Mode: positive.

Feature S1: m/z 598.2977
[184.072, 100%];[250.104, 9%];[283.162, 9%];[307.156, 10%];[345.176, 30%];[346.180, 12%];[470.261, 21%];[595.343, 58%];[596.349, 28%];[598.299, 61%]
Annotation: No formula scored well. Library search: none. RT 211 s.

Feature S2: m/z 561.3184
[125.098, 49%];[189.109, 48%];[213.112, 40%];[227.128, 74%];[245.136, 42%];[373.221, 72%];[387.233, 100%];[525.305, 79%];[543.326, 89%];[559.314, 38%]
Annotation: Tentative composition C33H46NaO6+. This ion alone may not settle the call. RT 290 s.

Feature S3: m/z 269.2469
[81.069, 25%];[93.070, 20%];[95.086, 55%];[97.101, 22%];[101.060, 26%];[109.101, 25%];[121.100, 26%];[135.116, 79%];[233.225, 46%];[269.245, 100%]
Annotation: Precursor loses 2 H2O to 233.225. Tentative formulas, best first: C17H33O2+, score 0.90. Assuming C17H33O2+: fragment formulas: 233.225 C17H29+, 135.116 C10H15+, 121.100 C9H13+, 109.101 C8H13+, 101.060 C5H9O2+, 97.101 C7H13+, 95.086 C7H11+, 93.070 C7H9+. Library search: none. RT 344 s.

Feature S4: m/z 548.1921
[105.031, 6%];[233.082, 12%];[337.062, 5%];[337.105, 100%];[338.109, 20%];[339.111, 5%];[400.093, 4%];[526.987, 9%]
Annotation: Tentative formulas, best first: C30H30NO9+, score 0.39. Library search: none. RT 700 s.

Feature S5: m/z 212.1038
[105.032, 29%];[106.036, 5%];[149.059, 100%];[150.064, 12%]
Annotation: Tentative formulas, best first: C7H19NO4P+, score 0.11. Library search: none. RT 723 s.

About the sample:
Sample origin: Homo sapiens
MS platform: maXis
Preparation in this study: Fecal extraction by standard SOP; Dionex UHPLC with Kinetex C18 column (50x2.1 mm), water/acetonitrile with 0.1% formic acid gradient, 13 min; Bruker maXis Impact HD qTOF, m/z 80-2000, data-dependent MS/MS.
Sample: material: feces
Project: Danone fermentation study
